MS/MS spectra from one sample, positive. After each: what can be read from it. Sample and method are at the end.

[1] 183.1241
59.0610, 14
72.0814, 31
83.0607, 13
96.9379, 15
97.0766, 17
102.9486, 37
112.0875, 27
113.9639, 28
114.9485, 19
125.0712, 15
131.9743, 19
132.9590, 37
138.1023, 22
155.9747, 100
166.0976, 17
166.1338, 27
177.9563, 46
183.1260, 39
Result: Composition C8H15N4O+; not identified further. Another ion of the same compound would help confirm this. Some main peaks are unassigned, so the spectrum may be mixed. Retention time: 14.2 min.

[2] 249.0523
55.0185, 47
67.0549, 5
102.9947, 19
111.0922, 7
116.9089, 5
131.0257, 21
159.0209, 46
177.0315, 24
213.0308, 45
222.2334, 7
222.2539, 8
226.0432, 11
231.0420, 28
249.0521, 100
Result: Ion formula probably C9H14O6P+. (p = 0.79). Retention time: 14.2 min.
Chance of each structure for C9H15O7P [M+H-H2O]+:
3-[bis(2-carboxyethyl)phosphoryl]propanoic acid, O=C(O)CCP(=O)(CCC(=O)O)CCC(=O)O, p=0.30
not listed, p=0.70
Fragment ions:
55.0185: C3H3O+
67.0549: C5H7+
159.0209: C6H8O3P+ loss of C3H6O3
177.0315: C6H10O4P+ loss of C3H4O2
213.0308: C9H10O4P+ loss of 2 H2O
231.0420: C9H12O5P+ loss of H2O
249.0521: precursor

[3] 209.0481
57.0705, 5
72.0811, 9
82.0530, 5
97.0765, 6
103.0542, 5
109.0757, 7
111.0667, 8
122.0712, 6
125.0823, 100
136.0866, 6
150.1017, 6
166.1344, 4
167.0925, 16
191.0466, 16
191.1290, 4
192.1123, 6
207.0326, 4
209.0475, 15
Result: Formula: undetermined. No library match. Retention time: 14.2 min.

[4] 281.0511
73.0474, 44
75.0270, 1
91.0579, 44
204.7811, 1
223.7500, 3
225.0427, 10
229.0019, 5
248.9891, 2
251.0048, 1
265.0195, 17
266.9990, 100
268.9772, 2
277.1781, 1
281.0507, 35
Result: Likely siloxane background ion. (p = 0.95). Retention time: 14.2 min.

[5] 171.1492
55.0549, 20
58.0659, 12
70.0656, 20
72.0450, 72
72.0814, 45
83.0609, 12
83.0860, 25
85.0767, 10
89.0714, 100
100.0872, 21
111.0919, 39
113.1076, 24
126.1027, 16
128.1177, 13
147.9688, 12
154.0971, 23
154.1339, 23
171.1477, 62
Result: Formula candidates: C9H19N2O+ 0.57. The first would be C9H18N2O as [M+H]+. Under C9H19N2O+: fragments: 113.1076 C6H13N2+, 111.0919 C6H11N2+, 89.0714 C3H9N2O+, 85.0767 C4H9N2+, 83.0860 C6H11+, 83.0609 C4H7N2+, 72.0814 C4H10N+, 72.0450 C3H6NO+, 70.0656 C4H8N+, 58.0659 C3H8N+, 55.0549 C4H7+. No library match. Retention time: 14.2 min.

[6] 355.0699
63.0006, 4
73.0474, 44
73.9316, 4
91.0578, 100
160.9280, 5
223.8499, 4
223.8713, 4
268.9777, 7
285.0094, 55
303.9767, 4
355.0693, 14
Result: Likely siloxane background ion. (p = 0.95). Retention time: 14.3 min.

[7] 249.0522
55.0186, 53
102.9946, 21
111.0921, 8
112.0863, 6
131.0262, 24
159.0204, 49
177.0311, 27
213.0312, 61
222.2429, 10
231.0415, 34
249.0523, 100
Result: Ion formula probably C9H14O6P+. (p = 0.79). Retention time: 14.3 min.
Chance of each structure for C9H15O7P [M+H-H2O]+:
3-[bis(2-carboxyethyl)phosphoryl]propanoic acid, O=C(O)CCP(=O)(CCC(=O)O)CCC(=O)O, p=0.30
not listed, p=0.70
Fragment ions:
55.0186: C3H3O+
159.0204: C6H8O3P+ loss of C3H6O3
177.0311: C6H10O4P+ loss of C3H4O2
213.0312: C9H10O4P+ loss of 2 H2O
231.0415: C9H12O5P+ loss of H2O
249.0523: precursor

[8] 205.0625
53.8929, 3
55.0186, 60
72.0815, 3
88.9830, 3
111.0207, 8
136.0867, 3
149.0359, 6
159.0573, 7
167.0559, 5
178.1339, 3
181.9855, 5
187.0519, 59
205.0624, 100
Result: Mass differences fit H2O to 187.0519, CH2O2 to 159.0573. Formula: undetermined. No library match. Retention time: 14.3 min.

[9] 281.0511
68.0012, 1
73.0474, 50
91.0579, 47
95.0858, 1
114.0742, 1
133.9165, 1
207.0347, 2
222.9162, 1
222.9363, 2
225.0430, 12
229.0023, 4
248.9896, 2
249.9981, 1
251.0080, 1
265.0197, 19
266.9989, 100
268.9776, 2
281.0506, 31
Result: Likely siloxane background ion. (p = 0.95). Retention time: 14.3 min.

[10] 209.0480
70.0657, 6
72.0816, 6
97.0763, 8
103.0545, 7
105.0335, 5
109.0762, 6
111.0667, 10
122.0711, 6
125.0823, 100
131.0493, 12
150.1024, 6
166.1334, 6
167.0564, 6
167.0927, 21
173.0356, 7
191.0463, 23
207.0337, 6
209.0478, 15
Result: Formula: undetermined. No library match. Retention time: 14.3 min.

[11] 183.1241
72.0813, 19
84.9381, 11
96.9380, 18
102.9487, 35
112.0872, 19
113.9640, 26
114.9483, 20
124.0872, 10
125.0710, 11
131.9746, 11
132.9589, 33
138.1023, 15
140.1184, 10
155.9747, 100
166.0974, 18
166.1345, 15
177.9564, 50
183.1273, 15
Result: Composition C8H15N4O+; not identified further. Another ion of the same compound would help confirm this. Some main peaks are unassigned, so the spectrum may be mixed. Retention time: 14.3 min.

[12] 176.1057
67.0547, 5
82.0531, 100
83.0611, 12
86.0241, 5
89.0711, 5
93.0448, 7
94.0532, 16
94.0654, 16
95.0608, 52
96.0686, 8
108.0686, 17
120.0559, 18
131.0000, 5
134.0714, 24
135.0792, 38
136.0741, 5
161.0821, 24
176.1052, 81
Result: Formula: undetermined. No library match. Retention time: 14.3 min.

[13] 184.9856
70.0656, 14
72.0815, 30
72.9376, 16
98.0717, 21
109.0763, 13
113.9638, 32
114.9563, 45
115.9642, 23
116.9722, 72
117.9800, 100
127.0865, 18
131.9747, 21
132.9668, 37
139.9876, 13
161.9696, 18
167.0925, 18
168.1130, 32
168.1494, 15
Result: Formula: undetermined. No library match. Retention time: 14.3 min.

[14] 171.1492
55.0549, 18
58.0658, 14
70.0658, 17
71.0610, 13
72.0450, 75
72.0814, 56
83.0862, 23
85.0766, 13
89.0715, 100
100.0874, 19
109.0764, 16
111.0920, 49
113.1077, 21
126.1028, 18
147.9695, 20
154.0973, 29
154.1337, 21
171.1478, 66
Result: Formula candidates: C9H19N2O+ 0.60. The first would be C9H18N2O as [M+H]+. Under C9H19N2O+: fragments: 113.1077 C6H13N2+, 111.0920 C6H11N2+, 109.0764 C6H9N2+, 89.0715 C3H9N2O+, 85.0766 C4H9N2+, 83.0862 C6H11+, 72.0814 C4H10N+, 72.0450 C3H6NO+, 71.0610 C3H7N2+, 70.0658 C4H8N+, 58.0658 C3H8N+, 55.0549 C4H7+. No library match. Retention time: 14.4 min.

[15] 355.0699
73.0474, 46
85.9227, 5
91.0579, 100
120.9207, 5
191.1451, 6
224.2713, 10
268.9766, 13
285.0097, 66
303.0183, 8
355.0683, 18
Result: Likely siloxane background ion. (p = 0.95). Retention time: 14.4 min.

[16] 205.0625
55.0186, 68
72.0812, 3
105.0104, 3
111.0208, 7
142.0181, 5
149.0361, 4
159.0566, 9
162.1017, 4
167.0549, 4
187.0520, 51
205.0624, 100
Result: Mass differences fit H2O to 187.0520, CH2O2 to 159.0566. Formula: undetermined. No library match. Retention time: 14.4 min.

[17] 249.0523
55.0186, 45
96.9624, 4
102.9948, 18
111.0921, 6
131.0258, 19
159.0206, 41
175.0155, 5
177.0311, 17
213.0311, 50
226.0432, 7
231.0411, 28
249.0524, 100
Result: Ion formula probably C9H14O6P+. (p = 0.79). Retention time: 14.4 min.
Chance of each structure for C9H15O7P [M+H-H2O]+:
3-[bis(2-carboxyethyl)phosphoryl]propanoic acid, O=C(O)CCP(=O)(CCC(=O)O)CCC(=O)O, p=0.30
not listed, p=0.70
Fragment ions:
55.0186: C3H3O+
159.0206: C6H8O3P+ loss of C3H6O3
175.0155: C6H8O4P+ loss of C3H6O2
177.0311: C6H10O4P+ loss of C3H4O2
213.0311: C9H10O4P+ loss of 2 H2O
249.0524: precursor

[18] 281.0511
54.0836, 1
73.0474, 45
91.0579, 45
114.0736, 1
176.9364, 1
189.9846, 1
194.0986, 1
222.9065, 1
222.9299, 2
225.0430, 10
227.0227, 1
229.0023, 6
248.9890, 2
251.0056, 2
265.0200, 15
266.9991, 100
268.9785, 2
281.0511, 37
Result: Likely siloxane background ion. (p = 0.95). Retention time: 14.4 min.

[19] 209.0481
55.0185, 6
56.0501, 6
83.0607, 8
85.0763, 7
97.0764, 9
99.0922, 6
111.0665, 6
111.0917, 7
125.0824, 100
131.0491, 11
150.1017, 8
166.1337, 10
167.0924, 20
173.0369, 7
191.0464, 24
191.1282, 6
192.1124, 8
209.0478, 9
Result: Formula: undetermined. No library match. Retention time: 14.4 min.

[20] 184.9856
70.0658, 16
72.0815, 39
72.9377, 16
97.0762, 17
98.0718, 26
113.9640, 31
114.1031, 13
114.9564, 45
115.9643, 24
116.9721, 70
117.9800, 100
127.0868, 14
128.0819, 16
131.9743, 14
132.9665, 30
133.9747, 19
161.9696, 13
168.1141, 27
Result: Formula: undetermined. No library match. Retention time: 14.4 min.

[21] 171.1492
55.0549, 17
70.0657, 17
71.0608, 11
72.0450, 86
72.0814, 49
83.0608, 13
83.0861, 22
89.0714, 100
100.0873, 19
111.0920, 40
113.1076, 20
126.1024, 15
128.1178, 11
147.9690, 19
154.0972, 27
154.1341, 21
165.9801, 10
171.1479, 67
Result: Formula candidates: C9H19N2O+ 0.57. The first would be C9H18N2O as [M+H]+. Under C9H19N2O+: fragment formulas: 113.1076 C6H13N2+, 111.0920 C6H11N2+, 89.0714 C3H9N2O+, 83.0861 C6H11+, 83.0608 C4H7N2+, 72.0814 C4H10N+, 72.0450 C3H6NO+, 71.0608 C3H7N2+, 70.0657 C4H8N+, 55.0549 C4H7+. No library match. Retention time: 14.4 min.

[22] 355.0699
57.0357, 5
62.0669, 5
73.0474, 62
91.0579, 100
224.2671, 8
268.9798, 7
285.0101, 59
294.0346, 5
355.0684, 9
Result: Likely siloxane background ion. (p = 0.95). Retention time: 14.4 min.

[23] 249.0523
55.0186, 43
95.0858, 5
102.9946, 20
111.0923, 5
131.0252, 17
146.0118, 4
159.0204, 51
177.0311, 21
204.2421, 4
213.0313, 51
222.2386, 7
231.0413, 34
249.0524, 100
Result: Ion formula probably C9H14O6P+. (p = 0.79). Retention time: 14.5 min.
Chance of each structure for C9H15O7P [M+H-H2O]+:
3-[bis(2-carboxyethyl)phosphoryl]propanoic acid, O=C(O)CCP(=O)(CCC(=O)O)CCC(=O)O, p=0.30
not listed, p=0.70
Fragment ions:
55.0186: C3H3O+
95.0858: C7H11+
159.0204: C6H8O3P+ loss of C3H6O3
177.0311: C6H10O4P+ loss of C3H4O2
213.0313: C9H10O4P+ loss of 2 H2O
231.0413: C9H12O5P+ loss of H2O
249.0524: precursor

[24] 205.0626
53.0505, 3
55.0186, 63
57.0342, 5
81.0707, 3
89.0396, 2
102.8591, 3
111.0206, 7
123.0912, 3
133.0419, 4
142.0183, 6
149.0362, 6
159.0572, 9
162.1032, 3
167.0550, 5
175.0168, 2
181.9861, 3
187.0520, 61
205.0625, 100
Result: Mass differences fit H2O to 187.0520, CH2O2 to 159.0572. Formula: undetermined. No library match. Retention time: 14.5 min.

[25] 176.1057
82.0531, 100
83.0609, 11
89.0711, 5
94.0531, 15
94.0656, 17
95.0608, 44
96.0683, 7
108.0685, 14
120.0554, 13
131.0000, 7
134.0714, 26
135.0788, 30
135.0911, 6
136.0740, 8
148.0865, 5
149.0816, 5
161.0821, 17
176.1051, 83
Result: Formula: undetermined. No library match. Retention time: 14.5 min.

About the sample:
Acquired on: Q Exactive HF
Preparation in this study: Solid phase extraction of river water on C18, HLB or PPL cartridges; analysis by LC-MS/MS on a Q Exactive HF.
Run details: run type: pooled QC
Data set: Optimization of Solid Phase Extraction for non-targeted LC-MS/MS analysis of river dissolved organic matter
